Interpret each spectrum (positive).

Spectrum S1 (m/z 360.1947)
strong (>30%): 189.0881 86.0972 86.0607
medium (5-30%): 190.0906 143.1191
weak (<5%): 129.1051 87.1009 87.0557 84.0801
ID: By mass alone: 86.0972 C5H12N+, 86.0607 C4H8NO+. Tentative formulas, best first: C16H30N3O4S+ (score 0.09, explains 65%). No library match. It comes off at 86 s.

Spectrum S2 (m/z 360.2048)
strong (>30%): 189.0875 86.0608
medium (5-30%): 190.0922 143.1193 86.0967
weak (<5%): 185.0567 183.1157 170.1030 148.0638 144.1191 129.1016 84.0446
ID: By mass alone: 86.0967 C5H12N+, 86.0608 C4H8NO+. Tentative formulas, best first: C16H31N3O4P+ (score 0.17, explains 68%). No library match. It comes off at 87 s.

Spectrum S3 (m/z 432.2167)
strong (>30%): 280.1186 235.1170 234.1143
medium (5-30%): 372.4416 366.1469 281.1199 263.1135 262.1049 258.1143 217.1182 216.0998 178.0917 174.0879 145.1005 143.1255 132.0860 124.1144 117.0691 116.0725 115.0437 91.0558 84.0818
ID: By mass alone: 145.1005 C11H13+, 117.0691 C9H9+. Formula: undetermined. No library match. It comes off at 97 s.

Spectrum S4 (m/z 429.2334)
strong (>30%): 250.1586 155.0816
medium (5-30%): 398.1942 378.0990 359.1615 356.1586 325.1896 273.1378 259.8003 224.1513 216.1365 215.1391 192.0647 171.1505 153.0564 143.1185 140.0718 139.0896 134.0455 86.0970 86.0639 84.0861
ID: By mass alone: 143.1185 C7H15N2O+, 86.0970 C5H12N+. Formula: undetermined. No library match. It comes off at 112 s.

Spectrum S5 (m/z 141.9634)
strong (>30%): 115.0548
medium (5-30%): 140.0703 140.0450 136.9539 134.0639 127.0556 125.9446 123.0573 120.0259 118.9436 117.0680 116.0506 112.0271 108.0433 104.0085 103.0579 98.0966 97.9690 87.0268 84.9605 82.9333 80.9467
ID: Formula: undetermined. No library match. It comes off at 123 s.

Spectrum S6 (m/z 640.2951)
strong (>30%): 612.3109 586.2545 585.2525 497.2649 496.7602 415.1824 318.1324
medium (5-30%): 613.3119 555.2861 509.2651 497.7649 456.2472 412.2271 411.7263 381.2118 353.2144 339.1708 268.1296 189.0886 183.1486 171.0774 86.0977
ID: Formula: undetermined. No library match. It comes off at 145 s.

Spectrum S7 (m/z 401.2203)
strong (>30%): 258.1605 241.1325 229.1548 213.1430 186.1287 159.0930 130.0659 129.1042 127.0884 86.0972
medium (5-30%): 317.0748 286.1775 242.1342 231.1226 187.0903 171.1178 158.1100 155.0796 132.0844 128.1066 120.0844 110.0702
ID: [M+H]+ of C21H28N4O4; a weak lead is CC(C)C(NC(=O)C(N)Cc1c[nH]c2ccccc12)C(=O)N1CCCC1C(=O)O or something close to it. Class: Carboxylic acids and derivatives. This scan alone may not settle the call. (p = 0.51). It comes off at 155 s.
Peak assignments: 86.0972 C5H12N+; 128.1066 C7H14NO+; 130.0659 C9H8N+; 186.1287 C13H16N+; 229.1548 C11H21N2O3+; 231.1226 C12H15N4O+; 241.1325 C15H17N2O+; 258.1605 C15H20N3O+; 286.1775 C13H24N3O4+
Candidates for C21H28N4O4 [M+H]+, with the chance of each: CC(C)C(NC(=O)C(N)Cc1c[nH]c2ccccc12)C(=O)N1CCCC1C(=O)O 0.35; something else 0.65

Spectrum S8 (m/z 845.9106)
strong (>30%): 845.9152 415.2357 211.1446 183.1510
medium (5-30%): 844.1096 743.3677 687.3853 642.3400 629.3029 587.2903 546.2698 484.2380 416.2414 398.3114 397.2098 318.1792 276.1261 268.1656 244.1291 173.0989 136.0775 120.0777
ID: Formula: undetermined. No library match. It comes off at 163 s.

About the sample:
MS platform: maXis
Study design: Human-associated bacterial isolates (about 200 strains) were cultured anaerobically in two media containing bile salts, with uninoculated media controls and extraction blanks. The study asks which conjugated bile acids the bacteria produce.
Sample metadata: run type: medium control; time: 72 h anaerobic incubation; strain: Collinsella sp. 4_8_47FAA; method: polar C18 reverse phase, positive ESI, maXis Q-ToF; extract: methanol; medium: fecal culture medium with bile salts
Data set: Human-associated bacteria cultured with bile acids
